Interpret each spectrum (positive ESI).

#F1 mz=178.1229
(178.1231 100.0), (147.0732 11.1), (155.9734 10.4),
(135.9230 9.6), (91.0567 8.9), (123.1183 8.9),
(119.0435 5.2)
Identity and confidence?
Composition C11H16NO+; not identified further. This scan alone may not settle the call. Eluted at 533 s.

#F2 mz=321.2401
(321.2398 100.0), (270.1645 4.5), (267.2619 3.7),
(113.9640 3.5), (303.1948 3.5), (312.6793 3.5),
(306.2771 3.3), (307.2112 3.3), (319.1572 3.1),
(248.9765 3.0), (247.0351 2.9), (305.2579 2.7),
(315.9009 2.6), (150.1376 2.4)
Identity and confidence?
Composition C18H34NaO3+; not identified further. This ion alone may not settle the call. Eluted at 524 s.

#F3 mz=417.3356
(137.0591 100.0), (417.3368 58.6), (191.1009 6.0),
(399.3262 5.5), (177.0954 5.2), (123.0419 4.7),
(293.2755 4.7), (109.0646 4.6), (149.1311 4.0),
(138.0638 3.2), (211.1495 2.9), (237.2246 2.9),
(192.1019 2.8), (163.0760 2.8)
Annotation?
Ion C27H45O3+, likely [M+H]+ of C27H44O3; structure open. (p = 0.84). Eluted at 533 s.
Peak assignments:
417.3368: precursor
399.3262: C27H43O2+ loss of H2O
137.0591: C8H9O2+
109.0646: C7H9O+

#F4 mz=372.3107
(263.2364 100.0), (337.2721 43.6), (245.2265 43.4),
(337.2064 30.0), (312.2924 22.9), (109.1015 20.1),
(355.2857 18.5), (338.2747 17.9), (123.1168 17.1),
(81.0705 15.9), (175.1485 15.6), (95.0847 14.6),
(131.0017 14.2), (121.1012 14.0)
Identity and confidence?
Ion C21H42NO4+, likely [M+NH4]+ of C21H38O4; structure open. (p = 0.96). Eluted at 542 s.
Peak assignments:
263.2364: C18H31O+
245.2265: C18H29+
175.1485: C13H19+
123.1168: C9H15+
121.1012: C9H13+
109.1015: C8H13+
95.0847: C7H11+
81.0705: C6H9+

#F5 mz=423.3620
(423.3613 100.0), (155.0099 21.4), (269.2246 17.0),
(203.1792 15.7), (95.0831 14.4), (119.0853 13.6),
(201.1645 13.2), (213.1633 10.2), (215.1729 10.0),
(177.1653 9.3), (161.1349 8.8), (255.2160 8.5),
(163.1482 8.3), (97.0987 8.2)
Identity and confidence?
Composition C30H47O+; not identified further. This scan alone may not settle the call. Eluted at 544 s.

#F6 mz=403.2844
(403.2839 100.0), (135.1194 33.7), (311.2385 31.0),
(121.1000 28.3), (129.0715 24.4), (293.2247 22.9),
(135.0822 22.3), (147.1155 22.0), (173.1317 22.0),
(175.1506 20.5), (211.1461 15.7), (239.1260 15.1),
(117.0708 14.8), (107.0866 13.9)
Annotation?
Ion formula probably C25H39O4+. Eluted at 535 s.

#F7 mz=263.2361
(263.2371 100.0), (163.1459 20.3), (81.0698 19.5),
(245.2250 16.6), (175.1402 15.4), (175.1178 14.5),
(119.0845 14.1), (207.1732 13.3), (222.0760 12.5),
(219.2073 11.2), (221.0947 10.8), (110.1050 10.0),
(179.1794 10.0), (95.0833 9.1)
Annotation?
Composition C18H31O+; not identified further. This scan alone may not settle the call. Eluted at 543 s.

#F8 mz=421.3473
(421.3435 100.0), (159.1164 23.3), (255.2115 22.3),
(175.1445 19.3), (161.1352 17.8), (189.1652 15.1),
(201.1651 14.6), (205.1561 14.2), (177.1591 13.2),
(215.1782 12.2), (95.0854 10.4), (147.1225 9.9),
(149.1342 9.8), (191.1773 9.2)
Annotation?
By mass alone: 159.1164 C12H15+, 95.0854 C7H11+. No confident formula. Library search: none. Eluted at 528 s.

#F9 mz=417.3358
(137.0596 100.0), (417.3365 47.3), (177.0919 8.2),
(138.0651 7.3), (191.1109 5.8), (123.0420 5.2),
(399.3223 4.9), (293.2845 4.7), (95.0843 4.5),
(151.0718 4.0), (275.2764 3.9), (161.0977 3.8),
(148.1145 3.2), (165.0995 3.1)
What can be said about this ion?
Ion C27H45O3+, likely [M+H]+ of C27H44O3; structure open. (p = 0.84). Eluted at 532 s.
Peak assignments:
417.3365: precursor
293.2845: C20H37O+
137.0596: C8H9O2+

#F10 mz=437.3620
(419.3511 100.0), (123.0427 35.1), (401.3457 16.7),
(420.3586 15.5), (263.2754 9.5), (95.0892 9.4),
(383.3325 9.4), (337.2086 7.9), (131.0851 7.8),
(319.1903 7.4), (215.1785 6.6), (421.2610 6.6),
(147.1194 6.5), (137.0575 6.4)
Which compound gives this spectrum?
Ion C27H49O4+, likely [M+H]+ of C27H48O4; structure open. (p = 0.77). Eluted at 539 s.
Peak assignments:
420.3586: C27H48O3+•
419.3511: C27H47O3+ loss of H2O
215.1785: C16H23+
131.0851: C10H11+

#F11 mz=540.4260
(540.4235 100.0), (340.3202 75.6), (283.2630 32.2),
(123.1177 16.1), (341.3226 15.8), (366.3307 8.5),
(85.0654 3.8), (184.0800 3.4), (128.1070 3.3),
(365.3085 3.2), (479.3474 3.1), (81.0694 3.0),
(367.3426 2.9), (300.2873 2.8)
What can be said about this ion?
Ion C31H58NO6+, likely [M+H]+ of C31H57NO6; structure open. Likely class: Fatty Acyls. (p = 0.78). Eluted at 525 s.
Ranked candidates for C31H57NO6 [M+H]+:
CCCCCCCCCCCCCCCC(=O)OCCN1C(C)(C)CC(OC(=O)CCC(=O)O)CC1(C)C (in silico): 23%
none of these: 77%
Peak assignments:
540.4235: precursor
340.3202: C21H42NO2+
283.2630: C18H35O2+
128.1070: C7H14NO+
85.0654: C5H9O+
81.0694: C6H9+

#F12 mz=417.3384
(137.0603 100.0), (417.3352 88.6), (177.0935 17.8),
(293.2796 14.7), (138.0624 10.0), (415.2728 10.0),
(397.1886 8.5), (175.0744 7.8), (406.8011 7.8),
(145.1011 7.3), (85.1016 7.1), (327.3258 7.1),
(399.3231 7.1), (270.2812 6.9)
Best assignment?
By mass alone: 145.1011 C11H13+, 85.1016 C6H13+. No confident formula. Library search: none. Eluted at 531 s.

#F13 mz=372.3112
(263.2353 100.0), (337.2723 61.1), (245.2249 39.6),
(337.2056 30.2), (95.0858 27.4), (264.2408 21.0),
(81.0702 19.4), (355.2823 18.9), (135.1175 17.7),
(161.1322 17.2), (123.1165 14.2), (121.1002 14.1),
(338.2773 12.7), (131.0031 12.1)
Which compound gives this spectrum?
Ion formula probably C21H42NO4+. This ion alone may not settle the call. Eluted at 541 s.

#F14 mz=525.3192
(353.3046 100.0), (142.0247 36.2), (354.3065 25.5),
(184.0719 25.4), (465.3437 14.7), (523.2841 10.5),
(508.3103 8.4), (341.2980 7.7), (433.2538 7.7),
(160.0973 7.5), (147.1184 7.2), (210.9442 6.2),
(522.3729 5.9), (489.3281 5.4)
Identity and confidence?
Ion C25H50O9P+, likely [M+H]+ of C25H49O9P; structure open. Likely class: Glycerophospholipids. (p = 0.75). Eluted at 537 s.
Ranked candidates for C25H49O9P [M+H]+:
CCCCCCC1CC1CCCCCCCCCC(=O)OCC(O)COP(=O)(O)OCC(O)CO: 20%
CCCCCCCCC1CC1CCCCCCCC(=O)OCC(O)COP(=O)(O)OCC(O)CO: 17%
CCCCCCCCC1CC1CCCCCCCC(=O)OC(CO)COP(=O)(O)OCC(O)CO: 3%
none of these: 60%
Peak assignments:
353.3046: C22H41O3+
184.0719: C9H12O4+•

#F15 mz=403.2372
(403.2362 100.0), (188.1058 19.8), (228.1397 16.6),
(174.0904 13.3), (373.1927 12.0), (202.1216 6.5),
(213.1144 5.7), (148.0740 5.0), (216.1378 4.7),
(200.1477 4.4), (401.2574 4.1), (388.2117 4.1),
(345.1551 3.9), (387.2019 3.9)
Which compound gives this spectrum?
Candidate ion formulas, none certain: C18H35N4O4S+ (score 0.47, explains 67%). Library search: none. Eluted at 546 s.

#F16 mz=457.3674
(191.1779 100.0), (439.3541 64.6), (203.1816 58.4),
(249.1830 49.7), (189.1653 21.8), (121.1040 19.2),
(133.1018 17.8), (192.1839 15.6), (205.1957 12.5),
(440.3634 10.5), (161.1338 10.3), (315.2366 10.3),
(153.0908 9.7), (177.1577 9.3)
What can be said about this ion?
Composition C30H49O3+; not identified further. This scan alone may not settle the call. Eluted at 551 s.

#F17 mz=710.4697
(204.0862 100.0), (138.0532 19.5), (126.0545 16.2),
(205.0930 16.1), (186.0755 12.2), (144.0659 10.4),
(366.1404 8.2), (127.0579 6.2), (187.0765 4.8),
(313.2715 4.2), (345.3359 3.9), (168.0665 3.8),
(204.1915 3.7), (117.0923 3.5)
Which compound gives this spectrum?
By mass alone: 144.0659 C6H10NO3+, 126.0545 C6H8NO2+. No confident formula. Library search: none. Eluted at 529 s.

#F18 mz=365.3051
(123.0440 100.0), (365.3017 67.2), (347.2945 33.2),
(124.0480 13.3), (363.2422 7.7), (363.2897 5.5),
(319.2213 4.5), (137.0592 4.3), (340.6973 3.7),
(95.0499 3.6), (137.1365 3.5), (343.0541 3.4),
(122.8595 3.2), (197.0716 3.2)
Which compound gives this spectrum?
Precursor loses H2O to 347.2945. By mass alone: 123.0440 C7H7O2+. No confident formula. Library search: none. Eluted at 525 s.

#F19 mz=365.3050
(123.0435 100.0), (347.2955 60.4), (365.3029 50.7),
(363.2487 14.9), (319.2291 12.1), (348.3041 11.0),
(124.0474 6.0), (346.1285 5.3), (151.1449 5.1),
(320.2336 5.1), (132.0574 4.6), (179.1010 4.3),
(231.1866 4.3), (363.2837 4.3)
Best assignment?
Precursor loses H2O to 347.2955. By mass alone: 123.0435 C7H7O2+. No confident formula. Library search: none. Eluted at 526 s.

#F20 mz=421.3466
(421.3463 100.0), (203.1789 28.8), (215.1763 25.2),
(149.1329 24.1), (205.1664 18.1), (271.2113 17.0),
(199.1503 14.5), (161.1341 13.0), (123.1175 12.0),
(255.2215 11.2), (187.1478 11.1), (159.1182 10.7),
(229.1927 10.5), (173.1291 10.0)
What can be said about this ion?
Ion formula probably C30H45O+. Eluted at 527 s.

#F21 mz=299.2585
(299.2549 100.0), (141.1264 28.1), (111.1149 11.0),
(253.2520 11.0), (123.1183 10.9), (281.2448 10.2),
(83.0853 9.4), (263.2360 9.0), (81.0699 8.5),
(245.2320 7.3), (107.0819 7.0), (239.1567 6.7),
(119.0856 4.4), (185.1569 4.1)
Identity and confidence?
Precursor loses CH2O2 to 253.2520. By mass alone: 83.0853 C6H11+, 81.0699 C6H9+. No confident formula. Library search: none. Eluted at 526 s.

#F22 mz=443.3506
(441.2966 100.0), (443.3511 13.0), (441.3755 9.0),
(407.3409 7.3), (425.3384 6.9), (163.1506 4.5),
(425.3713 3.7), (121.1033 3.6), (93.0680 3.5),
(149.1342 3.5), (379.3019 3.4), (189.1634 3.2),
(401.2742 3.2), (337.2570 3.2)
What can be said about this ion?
Ion formula probably C29H47O3+. This scan alone may not settle the call. Much of the strong signal is not assigned to this ion. Eluted at 538 s.

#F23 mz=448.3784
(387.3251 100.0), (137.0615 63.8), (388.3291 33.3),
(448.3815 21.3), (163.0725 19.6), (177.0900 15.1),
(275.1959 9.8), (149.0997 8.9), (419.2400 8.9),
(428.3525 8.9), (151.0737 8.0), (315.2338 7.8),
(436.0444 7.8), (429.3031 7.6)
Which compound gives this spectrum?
Composition C28H50NO3+; not identified further. Eluted at 528 s.

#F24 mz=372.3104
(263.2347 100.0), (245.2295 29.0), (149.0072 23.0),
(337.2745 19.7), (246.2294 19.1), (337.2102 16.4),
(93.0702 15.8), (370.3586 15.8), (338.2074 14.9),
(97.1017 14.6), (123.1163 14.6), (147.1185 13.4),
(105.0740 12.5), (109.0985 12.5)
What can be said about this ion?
Ion formula probably C21H42NO4+. Much of the strong signal is not assigned to this ion. Eluted at 548 s.

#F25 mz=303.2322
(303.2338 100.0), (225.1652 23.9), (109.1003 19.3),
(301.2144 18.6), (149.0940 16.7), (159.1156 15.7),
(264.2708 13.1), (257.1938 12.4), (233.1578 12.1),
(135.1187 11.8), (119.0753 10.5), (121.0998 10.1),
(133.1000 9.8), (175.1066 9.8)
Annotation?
No confident formula. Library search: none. Eluted at 552 s.

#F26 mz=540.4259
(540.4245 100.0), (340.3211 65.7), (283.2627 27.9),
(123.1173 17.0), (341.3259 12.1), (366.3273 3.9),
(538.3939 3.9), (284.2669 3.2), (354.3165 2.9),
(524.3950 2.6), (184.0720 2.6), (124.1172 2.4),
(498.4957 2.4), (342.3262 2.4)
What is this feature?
Ion C31H58NO6+, likely [M+H]+ of C31H57NO6; structure open. Likely class: Fatty Acyls. (p = 0.79). Eluted at 524 s.
Ranked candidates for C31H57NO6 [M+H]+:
CCCCCCCCCCCCCCCC(=O)OCCN1C(C)(C)CC(OC(=O)CCC(=O)O)CC1(C)C (in silico): 23%
none of these: 77%
Peak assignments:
540.4245: precursor
340.3211: C21H42NO2+
283.2627: C18H35O2+
123.1173: C9H15+

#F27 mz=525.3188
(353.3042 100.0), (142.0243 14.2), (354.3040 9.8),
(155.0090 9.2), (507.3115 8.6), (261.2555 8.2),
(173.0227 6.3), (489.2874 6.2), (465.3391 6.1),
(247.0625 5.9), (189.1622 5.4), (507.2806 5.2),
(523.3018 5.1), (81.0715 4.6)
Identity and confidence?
Ion C25H50O9P+, likely [M+H]+ of C25H49O9P; structure open. Likely class: Glycerophospholipids. (p = 0.75). Eluted at 536 s.
Peak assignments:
353.3042: C22H41O3+

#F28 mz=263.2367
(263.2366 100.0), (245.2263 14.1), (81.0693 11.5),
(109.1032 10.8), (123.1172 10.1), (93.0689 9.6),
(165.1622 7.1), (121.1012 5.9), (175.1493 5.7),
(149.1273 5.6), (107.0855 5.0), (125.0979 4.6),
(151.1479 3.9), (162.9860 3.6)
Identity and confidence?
Composition C18H31O+; not identified further. Possibly formed in the source. Eluted at 542 s.

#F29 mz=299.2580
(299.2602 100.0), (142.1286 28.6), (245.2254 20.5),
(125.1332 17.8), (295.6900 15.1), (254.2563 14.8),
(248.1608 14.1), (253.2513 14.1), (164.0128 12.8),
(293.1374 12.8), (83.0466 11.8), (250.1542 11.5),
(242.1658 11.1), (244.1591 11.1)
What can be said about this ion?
Precursor loses CH2O2 to 253.2513, 3 H2O to 245.2254. No confident formula. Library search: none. Eluted at 527 s.

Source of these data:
Source: Mus musculus
Mass spectrometer: Bruker impact HD (Q-TOF)
Preparation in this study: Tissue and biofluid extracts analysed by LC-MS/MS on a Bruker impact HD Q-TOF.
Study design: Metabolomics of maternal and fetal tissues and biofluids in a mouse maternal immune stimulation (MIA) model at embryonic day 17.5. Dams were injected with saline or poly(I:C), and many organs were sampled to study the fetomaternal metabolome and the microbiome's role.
Time: embryonic day 17.5
Project: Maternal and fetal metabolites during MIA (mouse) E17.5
